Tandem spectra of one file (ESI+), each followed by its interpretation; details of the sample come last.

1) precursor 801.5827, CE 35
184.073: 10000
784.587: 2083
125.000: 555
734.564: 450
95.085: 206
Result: Tentative composition C44H83NO9P+. Class: Glycerophospholipids. The selected precursor is its M+1 isotope peak. Confidence 0.83. The spectrum may be mixed. Retention 4.8 min.

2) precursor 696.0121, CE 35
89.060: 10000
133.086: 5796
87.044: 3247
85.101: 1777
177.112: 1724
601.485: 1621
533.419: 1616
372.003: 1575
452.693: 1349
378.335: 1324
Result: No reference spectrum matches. No confident formula. By mass alone: 89.060 C4H9O2+, 87.044 C4H7O2+, 85.101 C6H13+. Possible markers: 89.060 (polyethylene glycol unit). The spectrum may be mixed. Retention 4.6 min.

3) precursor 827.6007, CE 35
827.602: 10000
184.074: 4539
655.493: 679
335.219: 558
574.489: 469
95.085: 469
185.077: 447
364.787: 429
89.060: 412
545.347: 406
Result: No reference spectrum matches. No confident formula. By mass alone: 95.085 C7H11+, 89.060 C4H9O2+. Retention 5.0 min.

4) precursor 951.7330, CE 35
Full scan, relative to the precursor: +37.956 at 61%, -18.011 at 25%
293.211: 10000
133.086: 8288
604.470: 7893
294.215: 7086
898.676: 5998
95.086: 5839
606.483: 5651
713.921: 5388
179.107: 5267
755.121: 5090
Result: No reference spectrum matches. No confident formula. By mass alone: 95.086 C7H11+. Retention 4.8 min.

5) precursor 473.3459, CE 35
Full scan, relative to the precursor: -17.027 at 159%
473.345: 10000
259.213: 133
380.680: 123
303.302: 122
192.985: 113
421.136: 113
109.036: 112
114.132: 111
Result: Tentative composition C24H50NaO7+. Another ion of the same compound would help confirm this. Retention 4.9 min.

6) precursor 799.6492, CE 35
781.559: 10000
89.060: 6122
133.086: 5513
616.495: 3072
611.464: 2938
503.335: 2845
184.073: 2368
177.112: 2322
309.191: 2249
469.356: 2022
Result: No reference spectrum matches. No confident formula. By mass alone: 89.060 C4H9O2+. Possible markers: 89.060 (polyethylene glycol unit). The spectrum may be mixed. Retention 4.8 min.

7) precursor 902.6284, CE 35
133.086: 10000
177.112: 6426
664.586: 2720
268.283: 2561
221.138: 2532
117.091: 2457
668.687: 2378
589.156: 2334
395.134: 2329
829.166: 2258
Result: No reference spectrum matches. No confident formula. By mass alone: 117.091 C6H13O2+. The spectrum may be mixed. Retention 4.4 min.

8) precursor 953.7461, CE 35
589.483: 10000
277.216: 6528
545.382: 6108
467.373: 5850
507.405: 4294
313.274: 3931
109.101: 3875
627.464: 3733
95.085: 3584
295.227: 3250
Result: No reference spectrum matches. No confident formula. By mass alone: 109.101 C8H13+, 95.085 C7H11+. The spectrum may be mixed. Retention 4.7 min.

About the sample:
Organism: Homo sapiens
Instrument: Obitrap ID-X Tribrid
Study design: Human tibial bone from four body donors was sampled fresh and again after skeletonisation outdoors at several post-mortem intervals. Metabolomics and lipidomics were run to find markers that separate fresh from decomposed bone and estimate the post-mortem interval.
Material: tibial bone
Clinical group: deceased body donor
Decomposition stage: Fresh
Method: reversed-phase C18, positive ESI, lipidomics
Time: 2-10 days (fresh, pre-placement)
Title: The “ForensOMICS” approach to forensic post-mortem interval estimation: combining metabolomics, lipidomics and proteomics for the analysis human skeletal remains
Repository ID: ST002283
